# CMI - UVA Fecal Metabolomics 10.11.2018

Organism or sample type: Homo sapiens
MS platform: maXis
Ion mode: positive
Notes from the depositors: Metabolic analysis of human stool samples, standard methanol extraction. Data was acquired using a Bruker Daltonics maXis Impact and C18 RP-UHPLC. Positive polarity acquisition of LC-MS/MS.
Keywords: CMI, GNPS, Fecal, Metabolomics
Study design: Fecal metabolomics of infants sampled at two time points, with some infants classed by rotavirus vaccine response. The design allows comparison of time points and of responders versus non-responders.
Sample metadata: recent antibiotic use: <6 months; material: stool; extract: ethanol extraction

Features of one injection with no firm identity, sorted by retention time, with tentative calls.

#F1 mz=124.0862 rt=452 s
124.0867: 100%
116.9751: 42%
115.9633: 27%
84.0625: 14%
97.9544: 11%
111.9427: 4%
Likely inorganic or metal-containing ion. A better scan would help confirm this.

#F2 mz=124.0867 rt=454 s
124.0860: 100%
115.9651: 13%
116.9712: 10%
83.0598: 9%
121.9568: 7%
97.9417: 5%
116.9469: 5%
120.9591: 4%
The ion is C6H10N3+. A better scan would help confirm this.

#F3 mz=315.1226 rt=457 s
149.0589: 100% C9H9O2+
105.0341: 18% C7H5O+
150.0612: 16%
207.0301: 6%
119.0854: 6% C9H11+
96.0123: 5%
313.3658: 5%
107.0535: 4%
271.8550: 4%
212.9597: 4%
[M+H]+ of C18H18O5; a weak lead is Diethylene glycol dibenzoate, O=C(OCCOCCOC(=O)c1ccccc1)c1ccccc1 or something close to it. A better scan would help confirm this.
Structure candidates for C18H18O5 [M+H]+, most likely first: Diethylene glycol dibenzoate, O=C(OCCOCCOC(=O)c1ccccc1)c1ccccc1 (0.46); something else (0.54)

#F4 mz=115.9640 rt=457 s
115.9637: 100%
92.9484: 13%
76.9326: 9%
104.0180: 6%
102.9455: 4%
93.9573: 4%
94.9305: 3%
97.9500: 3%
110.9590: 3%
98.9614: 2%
Likely inorganic or metal-containing ion.

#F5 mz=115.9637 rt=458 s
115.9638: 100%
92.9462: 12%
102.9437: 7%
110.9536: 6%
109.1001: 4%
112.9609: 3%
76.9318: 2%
Likely inorganic or metal-containing ion.

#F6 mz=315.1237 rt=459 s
149.0599: 100% C9H9O2+
105.0321: 38%
150.0678: 14% C9H10O2+•
151.1142: 7%
149.0219: 6%
114.9542: 5%
106.0316: 5%
256.8684: 4%
271.8835: 4%
309.9071: 4%
[M+H]+ of C18H18O5; a weak lead is Diethylene glycol dibenzoate, O=C(OCCOCCOC(=O)c1ccccc1)c1ccccc1 or something close to it. A better scan would help confirm this.
Structure candidates for C18H18O5 [M+H]+, most likely first: Diethylene glycol dibenzoate, O=C(OCCOCCOC(=O)c1ccccc1)c1ccccc1 (0.40); something else (0.60)

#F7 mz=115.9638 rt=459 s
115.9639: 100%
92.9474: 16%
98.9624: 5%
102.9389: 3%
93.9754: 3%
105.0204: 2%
Likely inorganic or metal-containing ion.

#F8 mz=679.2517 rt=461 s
365.1398: 100%
337.1057: 52% C20H17O5+
366.1391: 15% C15H20N5O6+
548.6467: 10%
370.7721: 9%
219.0625: 9% C8H7N6O2+
384.2576: 9%
191.8972: 8%
441.3239: 8%
479.9888: 8%
Ion formula probably C36H35N6O8+.

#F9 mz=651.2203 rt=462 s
337.1066: 100% C20H17O5+
338.1123: 29%
117.0905: 22% C6H13O2+
115.0745: 14% C6H11O2+
108.0872: 14%
157.1064: 9%
99.0801: 8% C6H11O+
137.1086: 7%
87.0447: 7% C4H7O2+
175.1333: 7% C9H19O3+
Ion formula probably C36H36NaO10+.

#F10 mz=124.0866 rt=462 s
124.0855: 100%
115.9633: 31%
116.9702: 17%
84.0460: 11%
The ion is C6H10N3+. A better scan would help confirm this.

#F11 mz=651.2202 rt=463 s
337.1039: 100% C18H18NaO5+
338.1082: 16%
137.1086: 13%
115.0754: 10% C6H11O2+
108.0850: 9%
233.1788: 7%
87.0455: 5%
99.0797: 5% C6H11O+
175.1382: 4%
648.4383: 4%
Ion formula probably C36H36NaO10+.

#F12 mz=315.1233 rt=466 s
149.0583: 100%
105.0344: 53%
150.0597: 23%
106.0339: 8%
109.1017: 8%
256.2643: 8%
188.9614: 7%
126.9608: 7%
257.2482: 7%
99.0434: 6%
The ion is C18H19O5+.

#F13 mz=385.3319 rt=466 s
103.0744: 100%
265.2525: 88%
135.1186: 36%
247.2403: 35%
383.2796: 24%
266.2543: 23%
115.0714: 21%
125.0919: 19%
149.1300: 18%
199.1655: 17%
Ion formula probably C23H45O4+. Much of the strong signal is not assigned to this ion.

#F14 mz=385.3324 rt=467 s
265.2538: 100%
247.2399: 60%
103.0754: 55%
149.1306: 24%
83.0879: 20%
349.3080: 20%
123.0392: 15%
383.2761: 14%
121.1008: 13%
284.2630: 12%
The ion is C23H45O4+. A better scan would help confirm this.

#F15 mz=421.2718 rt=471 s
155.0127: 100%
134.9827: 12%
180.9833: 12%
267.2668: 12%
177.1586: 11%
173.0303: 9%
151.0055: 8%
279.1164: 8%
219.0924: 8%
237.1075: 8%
Ion formula probably C21H42O6P+.

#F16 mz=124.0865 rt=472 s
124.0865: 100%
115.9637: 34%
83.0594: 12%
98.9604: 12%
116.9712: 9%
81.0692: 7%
The ion is C6H10N3+. A better scan would help confirm this.

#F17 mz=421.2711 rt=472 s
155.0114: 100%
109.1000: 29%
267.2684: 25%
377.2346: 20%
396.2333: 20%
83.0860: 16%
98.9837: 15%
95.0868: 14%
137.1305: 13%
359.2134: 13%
No confident match or formula.

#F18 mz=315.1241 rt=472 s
149.0589: 100% C9H9O2+
105.0308: 33%
106.0367: 15%
115.1115: 11%
123.0806: 10% C8H11O+
85.0983: 9%
313.3339: 7%
256.1126: 6%
116.9714: 6%
205.1223: 6%
Likely Diethylene glycol dibenzoate, O=C(OCCOCCOC(=O)c1ccccc1)c1ccccc1 or a close isomer (C18H18O5, [M+H]+).
Structure candidates for C18H18O5 [M+H]+, most likely first: Diethylene glycol dibenzoate, O=C(OCCOCCOC(=O)c1ccccc1)c1ccccc1 (0.42); something else (0.58)

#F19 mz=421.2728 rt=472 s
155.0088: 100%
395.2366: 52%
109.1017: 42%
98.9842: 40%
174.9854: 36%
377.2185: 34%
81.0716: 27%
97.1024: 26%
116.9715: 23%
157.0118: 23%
No confident match or formula.

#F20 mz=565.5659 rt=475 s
282.2792: 100% C18H36NO+
310.3095: 89% C20H40NO+
311.3203: 41%
565.5682: 39% precursor
309.3295: 30%
299.3029: 30%
281.2936: 24% C18H37N2+
311.2854: 21%
283.2790: 20%
495.1612: 18%
Ion formula probably C36H73N2O2+.
Structure candidates for C36H72N2O2 [M+H]+, most likely first: N-[2-(hexadecanoylamino)ethyl]octadecanamide, CCCCCCCCCCCCCCCCCC(=O)NCCNC(=O)CCCCCCCCCCCCCCC (0.27); N-[4-(hexadecanoylamino)butyl]hexadecanamide, CCCCCCCCCCCCCCCC(=O)NCCCCNC(=O)CCCCCCCCCCCCCCC (0.05); something else (0.68)

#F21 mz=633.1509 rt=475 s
633.1485: 100% precursor
357.0711: 13%
371.0999: 13%
225.0446: 9%
227.0422: 8% C9H17Cl2S+
337.1022: 8% C18H22ClO2S+
374.0868: 8%
110.1054: 8%
158.9664: 7% C6H4ClOS+
82.0746: 7%
Ion formula probably C33H31Cl2N4O3S+. A better scan would help confirm this.

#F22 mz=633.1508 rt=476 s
633.1495: 100% precursor
207.0346: 14% C7H12ClN2OS+
299.0687: 12%
301.0581: 11% C15H19Cl2S+
285.0167: 9% C13H6ClN4O2+
227.0396: 8% C10H12ClN2S+
355.0767: 8%
287.0085: 7% C10H9Cl2N4O2+
224.0311: 6%
223.0643: 6%
Ion formula probably C33H31Cl2N4O3S+. A better scan would help confirm this.

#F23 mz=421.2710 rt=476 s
155.0100: 100% C3H8O5P+
98.9835: 19% H4O4P+
174.9865: 12%
81.0700: 9% C6H9+
359.2068: 9%
109.0982: 8%
123.1137: 8%
395.2284: 8%
167.1769: 7%
343.1700: 7%
Ion formula probably C21H42O6P+.
Structure candidates for C21H41O6P [M+H]+, most likely first: CPA(18:0/0:0), CCCCCCCCCCCCCCCCCC(=O)OCC1COP(=O)(O)O1 (0.14); CCCCCCCC=CCCCCCCCCC1OCC(COP(=O)(O)O)O1 (0.10); CCCCCCCCC=CCCCCCCCC1OCC(COP(=O)(O)O)O1 (0.06); something else (0.70)

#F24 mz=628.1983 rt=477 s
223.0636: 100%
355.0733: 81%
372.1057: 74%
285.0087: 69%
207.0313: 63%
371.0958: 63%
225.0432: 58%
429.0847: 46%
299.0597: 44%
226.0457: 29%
Likely siloxane background ion. A better scan would help confirm this.

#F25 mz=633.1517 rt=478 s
633.1501: 100% precursor
299.0655: 13%
226.0452: 12% C11H13ClNS+
431.0839: 12%
207.0349: 12% C7H12ClN2OS+
356.0669: 9%
337.1043: 8%
357.0658: 8%
373.1009: 7%
227.0191: 7%
Ion formula probably C33H31Cl2N4O3S+. A better scan would help confirm this.

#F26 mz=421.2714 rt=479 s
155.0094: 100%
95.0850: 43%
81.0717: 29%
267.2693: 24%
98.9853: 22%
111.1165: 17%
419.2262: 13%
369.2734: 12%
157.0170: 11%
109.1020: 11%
Ion formula probably C21H42O6P+.

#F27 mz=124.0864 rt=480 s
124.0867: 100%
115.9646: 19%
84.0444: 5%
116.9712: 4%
Ion formula probably C6H10N3+. A better scan would help confirm this.

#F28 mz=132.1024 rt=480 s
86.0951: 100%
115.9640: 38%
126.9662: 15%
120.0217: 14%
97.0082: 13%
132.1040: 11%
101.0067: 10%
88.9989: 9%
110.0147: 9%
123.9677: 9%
The ion is C6H14NO2+. A better scan would help confirm this.

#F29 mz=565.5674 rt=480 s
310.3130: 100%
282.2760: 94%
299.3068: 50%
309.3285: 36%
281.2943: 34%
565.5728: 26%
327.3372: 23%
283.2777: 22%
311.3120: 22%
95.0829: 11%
The ion is C36H73N2O2+. A better scan would help confirm this.

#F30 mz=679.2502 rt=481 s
365.1341: 100%
337.1070: 71%
366.1412: 22%
338.1174: 20% C23H16NO2+
162.9055: 14%
137.1003: 14%
677.4159: 12%
249.0707: 12% C8H13N2O7+
231.0208: 11%
631.4644: 11%
Ion formula probably C36H35N6O8+. A better scan would help confirm this.

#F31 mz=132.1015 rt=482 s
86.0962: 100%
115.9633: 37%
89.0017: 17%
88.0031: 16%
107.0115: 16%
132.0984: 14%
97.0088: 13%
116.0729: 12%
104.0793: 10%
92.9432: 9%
Likely formula C6H13NO2 ([M+H]+, ion C6H14NO2+). Much of the strong signal is not assigned to this ion.

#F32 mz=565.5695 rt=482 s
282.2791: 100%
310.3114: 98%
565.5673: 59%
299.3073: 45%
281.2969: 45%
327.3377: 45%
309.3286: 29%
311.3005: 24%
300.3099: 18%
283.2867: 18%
The ion is C36H73N2O2+. A better scan would help confirm this.

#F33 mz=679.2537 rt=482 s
365.1371: 100% C22H21O5+
337.1058: 65% C20H17O5+
366.1389: 23%
367.1481: 12%
409.2682: 9%
437.7467: 8%
244.1702: 8%
108.0829: 7%
140.0777: 7%
361.1979: 7% C17H25N6O3+
Ion formula probably C36H35N6O8+. A better scan would help confirm this.

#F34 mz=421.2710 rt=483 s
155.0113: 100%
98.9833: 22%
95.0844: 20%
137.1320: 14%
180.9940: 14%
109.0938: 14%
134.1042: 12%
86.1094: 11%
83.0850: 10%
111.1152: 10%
By mass alone: 137.1320 C10H17+, 83.0850 C6H11+.
